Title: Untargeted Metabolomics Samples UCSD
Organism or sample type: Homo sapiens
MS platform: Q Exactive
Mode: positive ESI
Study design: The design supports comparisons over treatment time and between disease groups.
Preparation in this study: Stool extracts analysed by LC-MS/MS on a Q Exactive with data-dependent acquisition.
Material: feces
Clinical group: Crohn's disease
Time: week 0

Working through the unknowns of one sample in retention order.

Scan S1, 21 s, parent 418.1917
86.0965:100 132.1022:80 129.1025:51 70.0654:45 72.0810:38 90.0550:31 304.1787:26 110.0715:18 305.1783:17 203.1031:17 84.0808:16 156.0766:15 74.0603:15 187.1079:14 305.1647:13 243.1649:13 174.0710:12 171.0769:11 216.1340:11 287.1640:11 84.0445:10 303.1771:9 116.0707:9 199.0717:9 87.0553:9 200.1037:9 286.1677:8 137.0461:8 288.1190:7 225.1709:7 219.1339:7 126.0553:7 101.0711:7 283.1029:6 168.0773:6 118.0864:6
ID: Ion formula C15H32NO12+; adduct and structure open. A better scan would help confirm this.
Peak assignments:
  m/z 283.1029 C10H19O9+

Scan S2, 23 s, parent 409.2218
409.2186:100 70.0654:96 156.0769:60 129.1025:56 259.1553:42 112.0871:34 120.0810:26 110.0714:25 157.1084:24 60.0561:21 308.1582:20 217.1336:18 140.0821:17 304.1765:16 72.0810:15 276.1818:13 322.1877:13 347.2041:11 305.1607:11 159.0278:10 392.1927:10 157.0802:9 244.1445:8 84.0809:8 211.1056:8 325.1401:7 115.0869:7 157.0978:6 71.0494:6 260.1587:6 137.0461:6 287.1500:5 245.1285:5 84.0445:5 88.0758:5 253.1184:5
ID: Low-mass fragments fit 157.1084 C6H13N4O+, 156.0769 C6H10N3O2+, 140.0821 C6H10N3O+, 137.0461 C5H5N4O+, 129.1025 C6H13N2O+, 120.0810 C8H10N+, 115.0869 C5H11N2O+, 112.0871 C5H10N3+, 110.0714 C5H8N3+, 84.0809 C5H10N+, 84.0445 C4H6NO+, 72.0810 C4H10N+, 71.0494 C4H7O+, 70.0654 C4H8N+. Often a marker: 120.0810 (phenylalanine immonium), 110.0714 (histidine immonium), 70.0654 (proline immonium); isomers are possible.

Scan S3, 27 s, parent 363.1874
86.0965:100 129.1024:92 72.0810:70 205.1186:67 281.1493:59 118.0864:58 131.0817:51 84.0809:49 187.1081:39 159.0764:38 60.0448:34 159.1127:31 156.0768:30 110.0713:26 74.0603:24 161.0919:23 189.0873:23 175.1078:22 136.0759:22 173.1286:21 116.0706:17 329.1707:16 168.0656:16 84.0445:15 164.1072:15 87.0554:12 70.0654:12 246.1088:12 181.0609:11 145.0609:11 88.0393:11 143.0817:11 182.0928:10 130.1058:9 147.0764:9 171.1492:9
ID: C14H27N4O7+; most likely C14H26N4O7 as [M+H]+. No structure assigned.
Peak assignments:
  m/z 60.0448 C2H6NO+
  m/z 70.0654 C4H8N+
  m/z 72.0810 C4H10N+
  m/z 74.0603 C3H8NO+
  m/z 84.0445 C4H6NO+
  m/z 84.0809 C5H10N+
  m/z 86.0965 C5H12N+
  m/z 87.0554 C3H7N2O+
  m/z 88.0393 C3H6NO2+
  m/z 110.0713 C5H8N3+
  m/z 116.0706 C5H10NO2+
  m/z 118.0864 C5H12NO2+
  m/z 129.1024 C6H13N2O+
  m/z 131.0817 C5H11N2O2+
  m/z 136.0759 C8H10NO+
  m/z 143.0817 C6H11N2O2+
  m/z 145.0609 C5H9N2O3+
  m/z 147.0764 C5H11N2O3+
  m/z 156.0768 C6H10N3O2+
  m/z 159.0764 C6H11N2O3+
  m/z 159.1127 C7H15N2O2+
  m/z 161.0919 C6H13N2O3+
  m/z 164.1072 C10H14NO+
  m/z 168.0656 C8H10NO3+
  m/z 171.1492 C9H19N2O+
  m/z 173.1286 C8H17N2O2+
  m/z 175.1078 C7H15N2O3+
  m/z 181.0609 C8H9N2O3+
  m/z 182.0928 C8H12N3O2+
  m/z 187.1081 C8H15N2O3+
  m/z 189.0873 C7H13N2O4+
  m/z 205.1186 C8H17N2O4+
  m/z 246.1088 C9H16N3O5+

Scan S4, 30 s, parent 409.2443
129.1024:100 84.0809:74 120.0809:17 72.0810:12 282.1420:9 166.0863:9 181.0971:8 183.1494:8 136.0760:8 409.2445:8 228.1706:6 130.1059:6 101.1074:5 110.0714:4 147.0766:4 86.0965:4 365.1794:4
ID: [M+H]+ of C20H32N4O5; a weak lead is Val-Lys-Tyr, CC(C)C(N)C(=O)NC(CCCCN)C(=O)NC(Cc1ccc(O)cc1)C(=O)O or something close to it. Likely class: Polypeptides.
Peak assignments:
  m/z 72.0810 C4H10N+
  m/z 84.0809 C5H10N+
  m/z 86.0965 C5H12N+
  m/z 101.1074 C5H13N2+
  m/z 110.0714 C5H8N3+
  m/z 120.0809 C8H10N+
  m/z 129.1024 C6H13N2O+
  m/z 136.0760 C8H10NO+
  m/z 147.0766 C5H11N2O3+
  m/z 166.0863 C9H12NO2+
  m/z 181.0971 C9H13N2O2+
  m/z 183.1494 C10H19N2O+
  m/z 228.1706 C11H22N3O2+
  m/z 409.2445 C20H33N4O5+ precursor
Ranked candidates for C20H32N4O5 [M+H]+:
  0.36 Val-Lys-Tyr, CC(C)C(N)C(=O)NC(CCCCN)C(=O)NC(Cc1ccc(O)cc1)C(=O)O
  0.04 Val-Tyr-Lys, CC(C)C(N)C(=O)NC(Cc1ccc(O)cc1)C(=O)NC(CCCCN)C(=O)O
  0.60 something else

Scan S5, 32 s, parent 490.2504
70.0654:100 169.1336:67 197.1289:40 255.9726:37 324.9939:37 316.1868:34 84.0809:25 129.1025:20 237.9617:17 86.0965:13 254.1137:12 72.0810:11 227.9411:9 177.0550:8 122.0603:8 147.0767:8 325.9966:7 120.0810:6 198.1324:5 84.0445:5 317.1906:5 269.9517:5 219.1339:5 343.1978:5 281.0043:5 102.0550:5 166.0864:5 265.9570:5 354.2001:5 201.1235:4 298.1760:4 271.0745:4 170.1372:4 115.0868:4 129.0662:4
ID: Tentative composition C20H36N5O9+.
Peak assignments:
  m/z 70.0654 C4H8N+
  m/z 72.0810 C4H10N+
  m/z 84.0445 C4H6NO+
  m/z 84.0809 C5H10N+
  m/z 86.0965 C5H12N+
  m/z 102.0550 C4H8NO2+
  m/z 115.0868 C5H11N2O+
  m/z 120.0810 C8H10N+
  m/z 122.0603 C7H8NO+
  m/z 129.0662 C5H9N2O2+
  m/z 129.1025 C6H13N2O+
  m/z 147.0767 C5H11N2O3+
  m/z 166.0864 C9H12NO2+
  m/z 169.1336 C9H17N2O+
  m/z 177.0550 C10H9O3+
  m/z 197.1289 C10H17N2O2+
  m/z 201.1235 C9H17N2O3+
  m/z 219.1339 C9H19N2O4+
  m/z 254.1137 C11H16N3O4+
  m/z 298.1760 C14H24N3O4+
  m/z 316.1868 C14H26N3O5+
  m/z 343.1978 C15H27N4O5+

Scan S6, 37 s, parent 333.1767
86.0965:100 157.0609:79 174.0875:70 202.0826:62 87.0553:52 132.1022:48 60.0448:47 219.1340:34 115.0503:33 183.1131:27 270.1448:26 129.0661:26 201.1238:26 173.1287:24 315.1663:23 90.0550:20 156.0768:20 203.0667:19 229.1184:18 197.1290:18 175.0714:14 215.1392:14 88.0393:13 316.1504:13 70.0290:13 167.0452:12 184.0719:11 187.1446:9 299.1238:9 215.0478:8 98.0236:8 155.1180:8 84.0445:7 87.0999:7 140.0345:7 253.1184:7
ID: C13H25N4O6+; most likely C13H24N4O6 as [M+H]+. No structure assigned. Likely class: Polypeptides.
Peak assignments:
  m/z 60.0448 C2H6NO+
  m/z 70.0290 C3H4NO+
  m/z 84.0445 C4H6NO+
  m/z 86.0965 C5H12N+
  m/z 87.0553 C3H7N2O+
  m/z 88.0393 C3H6NO2+
  m/z 90.0550 C3H8NO2+
  m/z 98.0236 C4H4NO2+
  m/z 115.0503 C4H7N2O2+
  m/z 129.0661 C5H9N2O2+
  m/z 132.1022 C6H14NO2+
  m/z 140.0345 C6H6NO3+
  m/z 155.1180 C8H15N2O+
  m/z 156.0768 C6H10N3O2+
  m/z 157.0609 C6H9N2O3+
  m/z 167.0452 C7H7N2O3+
  m/z 173.1287 C8H17N2O2+
  m/z 174.0875 C6H12N3O3+
  m/z 175.0714 C6H11N2O4+
  m/z 183.1131 C9H15N2O2+
  m/z 184.0719 C7H10N3O3+
  m/z 187.1446 C9H19N2O2+
  m/z 197.1290 C10H17N2O2+
  m/z 201.1238 C9H17N2O3+
  m/z 202.0826 C7H12N3O4+
  m/z 203.0667 C7H11N2O5+
  m/z 215.1392 C10H19N2O3+
  m/z 219.1340 C9H19N2O4+
  m/z 229.1184 C10H17N2O4+
  m/z 253.1184 C12H17N2O4+ (CH8N2O2 lost)
  m/z 270.1448 C12H20N3O4+ (CH5NO2 lost)
  m/z 315.1663 C13H23N4O5+ (H2O lost)
  m/z 316.1504 C13H22N3O6+ (NH3 lost)
Ranked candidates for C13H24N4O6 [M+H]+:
  0.21 Asn-Ser-Leu, CC(C)CC(NC(=O)C(CO)NC(=O)C(N)CC(N)=O)C(=O)O
  0.79 something else

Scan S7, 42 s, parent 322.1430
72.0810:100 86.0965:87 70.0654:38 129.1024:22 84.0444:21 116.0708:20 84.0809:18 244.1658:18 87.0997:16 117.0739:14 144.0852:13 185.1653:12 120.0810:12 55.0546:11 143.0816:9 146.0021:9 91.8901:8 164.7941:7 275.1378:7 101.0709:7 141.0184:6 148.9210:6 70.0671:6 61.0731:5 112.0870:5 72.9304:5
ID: Tentative composition C12H24N3O5S+.
Peak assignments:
  m/z 55.0546 C4H7+
  m/z 70.0654 C4H8N+
  m/z 72.0810 C4H10N+
  m/z 84.0444 C4H6NO+
  m/z 84.0809 C5H10N+
  m/z 86.0965 C5H12N+
  m/z 101.0709 C4H9N2O+
  m/z 112.0870 C5H10N3+
  m/z 116.0708 C5H10NO2+
  m/z 117.0739 C6H13S+
  m/z 120.0810 C8H10N+
  m/z 129.1024 C6H13N2O+
  m/z 141.0184 C6H5O4+
  m/z 143.0816 C6H11N2O2+
  m/z 144.0852 C7H14NS+
  m/z 146.0021 C3H4N3O2S+
  m/z 185.1653 C10H21N2O+
  m/z 244.1658 C11H22N3O3+ (CH2O2S lost)

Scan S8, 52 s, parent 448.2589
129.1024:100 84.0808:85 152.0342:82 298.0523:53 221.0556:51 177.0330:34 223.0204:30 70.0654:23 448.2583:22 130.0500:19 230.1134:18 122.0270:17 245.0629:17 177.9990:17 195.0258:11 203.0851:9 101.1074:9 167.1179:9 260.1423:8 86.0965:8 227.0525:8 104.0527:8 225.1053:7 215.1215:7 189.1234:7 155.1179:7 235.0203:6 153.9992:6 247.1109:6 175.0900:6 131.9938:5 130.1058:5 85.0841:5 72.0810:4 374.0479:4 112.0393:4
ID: Low-mass fragments fit 167.1179 C9H15N2O+, 155.1179 C8H15N2O+, 130.0500 C5H8NO3+, 129.1024 C6H13N2O+, 101.1074 C5H13N2+, 86.0965 C5H12N+, 84.0808 C5H10N+, 70.0654 C4H8N+. Often a marker: 84.0808 (lysine or pipecolate immonium), 70.0654 (proline immonium); isomers are possible. Ranked ion formulas (unconfirmed): C19H38N5O5S+, score 0.14.

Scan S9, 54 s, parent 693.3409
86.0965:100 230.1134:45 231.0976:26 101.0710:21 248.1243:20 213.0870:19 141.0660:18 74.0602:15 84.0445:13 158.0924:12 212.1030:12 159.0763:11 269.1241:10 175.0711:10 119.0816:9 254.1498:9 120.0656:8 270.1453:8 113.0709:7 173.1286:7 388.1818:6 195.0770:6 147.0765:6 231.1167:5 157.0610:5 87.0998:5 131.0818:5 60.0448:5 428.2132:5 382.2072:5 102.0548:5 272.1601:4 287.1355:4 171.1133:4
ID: Low-mass fragments fit 173.1286 C8H17N2O2+, 159.0763 C6H11N2O3+, 158.0924 C6H12N3O2+, 157.0610 C6H9N2O3+, 147.0765 C5H11N2O3+, 141.0660 C6H9N2O2+, 131.0818 C5H11N2O2+, 120.0656 C4H10NO3+, 119.0816 C4H11N2O2+, 113.0709 C5H9N2O+, 101.0710 C4H9N2O+, 86.0965 C5H12N+, 84.0445 C4H6NO+, 74.0602 C3H8NO+, 60.0448 C2H6NO+. Often a marker: 86.0965 (leucine or isoleucine immonium); isomers are possible. Ranked ion formulas (unconfirmed): C27H49N8O13+, score 0.18.

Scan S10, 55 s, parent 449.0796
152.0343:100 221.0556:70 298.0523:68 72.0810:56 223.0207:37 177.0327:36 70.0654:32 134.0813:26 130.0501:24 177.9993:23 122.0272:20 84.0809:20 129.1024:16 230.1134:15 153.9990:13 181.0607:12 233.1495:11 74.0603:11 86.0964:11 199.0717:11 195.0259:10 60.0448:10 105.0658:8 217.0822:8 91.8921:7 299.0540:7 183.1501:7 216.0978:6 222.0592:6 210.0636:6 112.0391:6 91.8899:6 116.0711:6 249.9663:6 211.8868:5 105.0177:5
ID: Low-mass fragments fit 134.0813 C5H12NO3+, 130.0501 C5H8NO3+, 129.1024 C6H13N2O+, 116.0711 C5H10NO2+, 112.0391 C5H6NO2+, 105.0658 C3H9N2O2+, 86.0964 C5H12N+, 84.0809 C5H10N+, 74.0603 C3H8NO+, 72.0810 C4H10N+, 70.0654 C4H8N+, 60.0448 C2H6NO+. Often a marker: 84.0809 (lysine or pipecolate immonium), 70.0654 (proline immonium); isomers are possible. Ranked ion formulas (unconfirmed): C15H21N4O8S2+, score 0.33.

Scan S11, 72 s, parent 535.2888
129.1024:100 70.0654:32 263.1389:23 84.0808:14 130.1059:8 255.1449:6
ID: Low-mass fragments fit 129.1024 C6H13N2O+, 84.0808 C5H10N+, 70.0654 C4H8N+. Often a marker: 70.0654 (proline immonium); isomers are possible.

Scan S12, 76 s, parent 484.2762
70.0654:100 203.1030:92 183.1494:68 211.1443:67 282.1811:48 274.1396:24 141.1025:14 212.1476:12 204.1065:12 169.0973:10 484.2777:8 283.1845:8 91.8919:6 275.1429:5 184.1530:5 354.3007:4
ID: C22H38N5O7+; most likely C22H37N5O7 as [M+H]+. No structure assigned.
Peak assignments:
  m/z 70.0654 C4H8N+
  m/z 141.1025 C7H13N2O+
  m/z 169.0973 C8H13N2O2+
  m/z 183.1494 C10H19N2O+
  m/z 203.1030 C8H15N2O4+
  m/z 211.1443 C11H19N2O2+
  m/z 274.1396 C11H20N3O5+
  m/z 282.1811 C14H24N3O3+
  m/z 484.2777 C22H38N5O7+ precursor
Ranked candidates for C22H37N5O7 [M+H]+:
  0.08 CC(C)CC(NC(=O)C1CCCN1C(=O)C(C)N)C(=O)N1CCCC1C(=O)NC(CO)C(=O)O (in silico)
  0.04 CC(C)CC(NC(=O)C1CCCN1)C(=O)NC(CO)C(=O)NC(C)C(=O)N1CCCC1C(=O)O (in silico)
  0.88 something else

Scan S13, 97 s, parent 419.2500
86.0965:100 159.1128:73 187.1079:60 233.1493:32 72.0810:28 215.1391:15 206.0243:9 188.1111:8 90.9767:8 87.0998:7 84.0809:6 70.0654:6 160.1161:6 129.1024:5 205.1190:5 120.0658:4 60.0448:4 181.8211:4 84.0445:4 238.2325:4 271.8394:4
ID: C18H35N4O7+; most likely C18H34N4O7 as [M+H]+. No structure assigned. A better scan would help confirm this.
Peak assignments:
  m/z 60.0448 C2H6NO+
  m/z 70.0654 C4H8N+
  m/z 72.0810 C4H10N+
  m/z 84.0445 C4H6NO+
  m/z 84.0809 C5H10N+
  m/z 86.0965 C5H12N+
  m/z 120.0658 C4H10NO3+
  m/z 129.1024 C6H13N2O+
  m/z 159.1128 C7H15N2O2+
  m/z 187.1079 C8H15N2O3+
  m/z 205.1190 C8H17N2O4+
  m/z 215.1391 C10H19N2O3+
  m/z 233.1493 C10H21N2O4+

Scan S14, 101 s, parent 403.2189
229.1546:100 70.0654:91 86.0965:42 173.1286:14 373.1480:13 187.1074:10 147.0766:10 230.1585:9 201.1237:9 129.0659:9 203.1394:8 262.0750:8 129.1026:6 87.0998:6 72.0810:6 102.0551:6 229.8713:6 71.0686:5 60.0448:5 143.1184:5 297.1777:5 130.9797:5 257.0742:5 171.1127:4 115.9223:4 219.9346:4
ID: C17H31N4O7+; most likely C17H30N4O7 as [M+H]+. No structure assigned.
Peak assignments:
  m/z 60.0448 C2H6NO+
  m/z 70.0654 C4H8N+
  m/z 72.0810 C4H10N+
  m/z 86.0965 C5H12N+
  m/z 102.0551 C4H8NO2+
  m/z 129.0659 C5H9N2O2+
  m/z 129.1026 C6H13N2O+
  m/z 143.1184 C7H15N2O+
  m/z 147.0766 C5H11N2O3+
  m/z 171.1127 C8H15N2O2+
  m/z 173.1286 C8H17N2O2+
  m/z 187.1074 C8H15N2O3+
  m/z 201.1237 C9H17N2O3+
  m/z 203.1394 C9H19N2O3+
  m/z 229.1546 C11H21N2O3+
  m/z 297.1777 C10H25N4O6+
Ranked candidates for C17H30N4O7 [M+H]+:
  0.11 CCC(C)C(NC(=O)C1CCCN1C(=O)C(CO)NC(=O)C(N)CO)C(=O)O (in silico)
  0.04 CC(C)CC(NC(=O)C1CCCN1C(=O)C(CO)NC(=O)C(N)CO)C(=O)O (in silico)
  0.85 something else

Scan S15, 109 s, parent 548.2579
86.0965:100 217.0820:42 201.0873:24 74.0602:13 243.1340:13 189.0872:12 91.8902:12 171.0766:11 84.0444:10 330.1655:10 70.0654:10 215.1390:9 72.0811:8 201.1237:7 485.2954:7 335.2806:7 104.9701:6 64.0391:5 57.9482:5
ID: Low-mass fragments fit 171.0766 C7H11N2O3+, 86.0965 C5H12N+, 84.0444 C4H6NO+, 74.0602 C3H8NO+, 72.0811 C4H10N+, 70.0654 C4H8N+. Often a marker: 86.0965 (leucine or isoleucine immonium); isomers are possible.

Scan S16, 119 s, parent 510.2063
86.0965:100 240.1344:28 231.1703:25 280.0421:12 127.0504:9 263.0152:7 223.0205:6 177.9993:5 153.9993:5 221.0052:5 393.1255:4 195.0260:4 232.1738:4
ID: Low-mass fragments fit 127.0504 C5H7N2O2+, 86.0965 C5H12N+. Often a marker: 86.0965 (leucine or isoleucine immonium); isomers are possible.
